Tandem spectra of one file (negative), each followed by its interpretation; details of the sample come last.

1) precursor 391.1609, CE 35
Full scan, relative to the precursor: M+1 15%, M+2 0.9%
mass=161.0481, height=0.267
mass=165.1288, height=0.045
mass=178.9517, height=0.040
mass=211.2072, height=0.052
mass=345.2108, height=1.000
Best ion formula, uncertain: C17H27O10-. This scan alone may not settle the call. Much of the strong signal is not assigned to this ion. It comes off at 1992 s.

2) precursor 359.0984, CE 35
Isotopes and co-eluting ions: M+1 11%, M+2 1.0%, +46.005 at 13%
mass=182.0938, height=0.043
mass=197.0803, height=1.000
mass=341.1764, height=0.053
Best ion formula, uncertain: C15H19O10-. This scan alone may not settle the call. It comes off at 1985 s.

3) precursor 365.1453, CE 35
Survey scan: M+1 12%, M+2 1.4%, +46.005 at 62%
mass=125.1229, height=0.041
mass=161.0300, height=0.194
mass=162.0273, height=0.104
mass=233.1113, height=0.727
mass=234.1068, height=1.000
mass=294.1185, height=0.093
Composition C15H25O10-; not identified further. This scan alone may not settle the call. Much of the strong signal is not assigned to this ion. It comes off at 1972 s.

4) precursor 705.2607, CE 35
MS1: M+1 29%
mass=197.0157, height=0.079
mass=359.1303, height=1.000 = C23H19O4-
Best ion formula, uncertain: C31H45O18-. Likely class: Prenol lipids. It comes off at 1987 s.

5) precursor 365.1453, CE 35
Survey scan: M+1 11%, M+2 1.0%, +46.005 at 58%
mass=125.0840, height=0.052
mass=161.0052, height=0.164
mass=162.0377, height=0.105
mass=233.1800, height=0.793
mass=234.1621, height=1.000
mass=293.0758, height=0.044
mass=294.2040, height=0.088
Best ion formula, uncertain: C15H25O10-. Another ion of the same compound would help confirm this. Much of the strong signal is not assigned to this ion. It comes off at 1975 s.

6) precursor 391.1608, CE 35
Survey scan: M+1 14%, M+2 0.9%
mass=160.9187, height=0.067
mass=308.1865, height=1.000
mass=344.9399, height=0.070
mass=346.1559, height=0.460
Best ion formula, uncertain: C17H27O10-. This scan alone may not settle the call. Much of the strong signal is not assigned to this ion. It comes off at 1982 s.

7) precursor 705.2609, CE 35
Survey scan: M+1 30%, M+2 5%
mass=197.0239, height=0.150
mass=359.1298, height=1.000 = C23H19O4-
mass=360.1360, height=0.766 = C23H20O4-•
mass=376.2380, height=0.054
mass=515.3736, height=0.070
mass=528.7770, height=0.091
mass=531.1973, height=0.053
mass=544.1730, height=0.091
mass=545.5930, height=0.203
mass=546.3105, height=0.121
mass=580.3632, height=0.055
mass=614.3080, height=0.051
mass=686.8876, height=0.106
mass=687.5789, height=0.047
mass=688.2414, height=0.078
Best ion formula, uncertain: C31H45O18-. It comes off at 1992 s.

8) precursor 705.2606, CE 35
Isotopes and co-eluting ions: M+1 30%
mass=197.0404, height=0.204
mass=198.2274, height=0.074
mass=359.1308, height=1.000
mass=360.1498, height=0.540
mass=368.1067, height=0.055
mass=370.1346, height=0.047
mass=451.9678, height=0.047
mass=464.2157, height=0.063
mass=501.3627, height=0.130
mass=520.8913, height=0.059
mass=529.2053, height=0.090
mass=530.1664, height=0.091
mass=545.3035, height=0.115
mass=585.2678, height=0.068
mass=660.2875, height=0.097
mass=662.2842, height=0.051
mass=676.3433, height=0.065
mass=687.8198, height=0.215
Best ion formula, uncertain: C31H45O18-. It comes off at 1990 s.

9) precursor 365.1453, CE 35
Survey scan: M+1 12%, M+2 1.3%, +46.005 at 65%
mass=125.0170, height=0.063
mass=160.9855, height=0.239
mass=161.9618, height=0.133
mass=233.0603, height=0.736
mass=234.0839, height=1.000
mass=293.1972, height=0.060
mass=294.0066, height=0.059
Best ion formula, uncertain: C15H25O10-. Another ion of the same compound would help confirm this. Much of the strong signal is not assigned to this ion. It comes off at 1971 s.

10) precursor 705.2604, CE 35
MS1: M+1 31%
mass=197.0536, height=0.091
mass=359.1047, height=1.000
Best ion formula, uncertain: C31H45O18-. This scan alone may not settle the call. It comes off at 1985 s.

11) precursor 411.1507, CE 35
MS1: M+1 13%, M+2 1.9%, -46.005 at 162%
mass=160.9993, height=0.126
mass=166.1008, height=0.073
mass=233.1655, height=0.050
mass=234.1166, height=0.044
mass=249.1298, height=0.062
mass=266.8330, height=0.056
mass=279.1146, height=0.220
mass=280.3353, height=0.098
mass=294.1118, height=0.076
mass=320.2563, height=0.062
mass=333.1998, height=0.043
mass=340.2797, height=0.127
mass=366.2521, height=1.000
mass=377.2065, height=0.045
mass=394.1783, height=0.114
Composition C16H27O12-; not identified further. Another ion of the same compound would help confirm this. Much of the strong signal is not assigned to this ion. It comes off at 1974 s.

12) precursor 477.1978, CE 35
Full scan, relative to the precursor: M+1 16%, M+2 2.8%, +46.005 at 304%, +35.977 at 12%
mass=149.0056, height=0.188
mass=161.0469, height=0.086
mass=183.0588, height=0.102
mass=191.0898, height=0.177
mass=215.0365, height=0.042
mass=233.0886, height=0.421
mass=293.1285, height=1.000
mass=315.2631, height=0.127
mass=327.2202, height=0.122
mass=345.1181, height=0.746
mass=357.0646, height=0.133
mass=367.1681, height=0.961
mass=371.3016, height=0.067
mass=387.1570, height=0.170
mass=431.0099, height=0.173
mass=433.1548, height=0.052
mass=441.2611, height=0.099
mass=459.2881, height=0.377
Best ion formula, uncertain: C21H33O12-. Another ion of the same compound would help confirm this. Much of the strong signal is not assigned to this ion. It comes off at 1966 s.

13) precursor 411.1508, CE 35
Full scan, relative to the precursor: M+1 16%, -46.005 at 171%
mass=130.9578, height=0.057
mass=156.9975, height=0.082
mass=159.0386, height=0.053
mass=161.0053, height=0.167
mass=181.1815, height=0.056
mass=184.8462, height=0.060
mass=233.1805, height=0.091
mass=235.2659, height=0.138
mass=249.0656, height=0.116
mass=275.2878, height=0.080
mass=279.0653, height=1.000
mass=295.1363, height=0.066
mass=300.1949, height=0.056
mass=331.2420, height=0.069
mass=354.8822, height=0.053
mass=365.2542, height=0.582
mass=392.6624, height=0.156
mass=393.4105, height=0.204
Composition C16H27O12-; not identified further. Another ion of the same compound would help confirm this. Much of the strong signal is not assigned to this ion. It comes off at 1964 s.

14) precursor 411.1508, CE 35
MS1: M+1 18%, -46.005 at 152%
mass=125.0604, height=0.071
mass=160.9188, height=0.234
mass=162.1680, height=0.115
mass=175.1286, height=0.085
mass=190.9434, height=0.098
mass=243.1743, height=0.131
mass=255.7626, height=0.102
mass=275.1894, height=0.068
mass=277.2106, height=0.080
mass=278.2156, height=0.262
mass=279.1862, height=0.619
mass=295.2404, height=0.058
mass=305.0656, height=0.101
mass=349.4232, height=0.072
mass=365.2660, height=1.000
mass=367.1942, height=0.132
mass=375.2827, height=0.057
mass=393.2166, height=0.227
Composition C16H27O12-; not identified further. Another ion of the same compound would help confirm this. Much of the strong signal is not assigned to this ion. It comes off at 1965 s.

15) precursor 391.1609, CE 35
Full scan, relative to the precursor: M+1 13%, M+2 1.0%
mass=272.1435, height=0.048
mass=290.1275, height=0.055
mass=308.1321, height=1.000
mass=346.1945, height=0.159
Best ion formula, uncertain: C17H27O10-. This scan alone may not settle the call. Much of the strong signal is not assigned to this ion. It comes off at 1979 s.

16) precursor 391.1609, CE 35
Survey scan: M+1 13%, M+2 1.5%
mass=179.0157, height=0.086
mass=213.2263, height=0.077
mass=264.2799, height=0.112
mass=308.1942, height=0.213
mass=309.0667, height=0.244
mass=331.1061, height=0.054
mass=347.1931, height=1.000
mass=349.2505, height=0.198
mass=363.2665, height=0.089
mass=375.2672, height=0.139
Best ion formula, uncertain: C17H27O10-. This scan alone may not settle the call. Much of the strong signal is not assigned to this ion. It comes off at 1975 s.

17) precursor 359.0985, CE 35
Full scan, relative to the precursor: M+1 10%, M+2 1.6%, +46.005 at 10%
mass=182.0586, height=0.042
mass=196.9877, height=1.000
Composition C15H19O10-; not identified further. This scan alone may not settle the call. Much of the strong signal is not assigned to this ion. It comes off at 1988 s.

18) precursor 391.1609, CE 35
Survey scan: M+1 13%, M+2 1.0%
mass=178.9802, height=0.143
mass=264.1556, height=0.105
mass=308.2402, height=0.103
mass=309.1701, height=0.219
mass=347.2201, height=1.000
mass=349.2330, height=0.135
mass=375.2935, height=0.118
Best ion formula, uncertain: C17H27O10-. This scan alone may not settle the call. Much of the strong signal is not assigned to this ion. It comes off at 1978 s.

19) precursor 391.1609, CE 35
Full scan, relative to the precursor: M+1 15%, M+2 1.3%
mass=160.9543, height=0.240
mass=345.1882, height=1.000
Best ion formula, uncertain: C17H27O10-. This scan alone may not settle the call. Much of the strong signal is not assigned to this ion. It comes off at 1987 s.

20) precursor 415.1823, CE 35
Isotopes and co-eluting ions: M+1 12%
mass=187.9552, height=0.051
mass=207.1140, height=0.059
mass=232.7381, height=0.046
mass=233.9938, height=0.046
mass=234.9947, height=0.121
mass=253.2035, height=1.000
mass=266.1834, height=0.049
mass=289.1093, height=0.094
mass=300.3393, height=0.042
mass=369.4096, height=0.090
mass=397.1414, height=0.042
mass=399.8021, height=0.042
Formula candidates: C17H27N4O8- (score 0.11, explains 44%). It comes off at 1989 s.

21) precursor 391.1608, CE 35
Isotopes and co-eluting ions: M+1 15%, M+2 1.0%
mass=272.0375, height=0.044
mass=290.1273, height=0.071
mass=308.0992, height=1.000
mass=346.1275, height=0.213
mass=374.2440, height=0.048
Best ion formula, uncertain: C17H27O10-. This scan alone may not settle the call. Much of the strong signal is not assigned to this ion. It comes off at 1980 s.

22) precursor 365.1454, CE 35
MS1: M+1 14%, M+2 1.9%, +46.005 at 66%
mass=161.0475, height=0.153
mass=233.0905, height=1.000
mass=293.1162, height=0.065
Best ion formula, uncertain: C15H25O10-. Another ion of the same compound would help confirm this. Much of the strong signal is not assigned to this ion. It comes off at 1965 s.

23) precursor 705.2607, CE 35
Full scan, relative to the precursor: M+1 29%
mass=359.1505, height=1.000 = C20H23O6-
mass=360.1219, height=0.548 = C19H20O7-•
mass=379.1531, height=0.051
mass=412.0527, height=0.041
mass=474.2592, height=0.054
mass=479.9362, height=0.091
mass=482.0906, height=0.069
mass=483.0778, height=0.055
mass=495.8370, height=0.063
mass=500.2351, height=0.052
mass=508.2286, height=0.062
mass=540.2980, height=0.051
mass=630.1936, height=0.063
mass=644.4270, height=0.059
mass=660.5233, height=0.077
mass=687.1108, height=0.047
mass=688.3542, height=0.120
Best ion formula, uncertain: C31H45O18-. It comes off at 1988 s.

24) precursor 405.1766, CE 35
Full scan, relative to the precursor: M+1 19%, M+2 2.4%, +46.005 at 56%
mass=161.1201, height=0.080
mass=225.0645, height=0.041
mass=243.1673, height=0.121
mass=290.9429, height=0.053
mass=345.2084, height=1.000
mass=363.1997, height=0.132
Formula candidates: C20H26FN4O2S- (score 0.80, explains 34%). Top candidate: [M-H]- of C20H27FN4O2S. If C20H26FN4O2S-: main product ions: 345.2084 C19H26FN4O-, 161.1201 C6H14FN4-. It comes off at 1981 s.

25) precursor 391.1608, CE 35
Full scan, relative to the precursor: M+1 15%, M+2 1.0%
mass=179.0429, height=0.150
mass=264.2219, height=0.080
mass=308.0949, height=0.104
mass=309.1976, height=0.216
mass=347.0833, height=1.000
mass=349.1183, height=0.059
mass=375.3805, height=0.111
Best ion formula, uncertain: C17H27O10-. This scan alone may not settle the call. Much of the strong signal is not assigned to this ion. It comes off at 1980 s.

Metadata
Listed for the study as a whole: Petroselinum crispum, blank sample
Mass spectrometer: LTQ-FT (Thermo Fisher Scientific)
Sample metadata: tissue: shoot; treatment: greenhouse grown, 34S labeled; organism: Petroselinum crispum; cultivar: Paramount
Data set: LC-MS analysis of parsley
Repository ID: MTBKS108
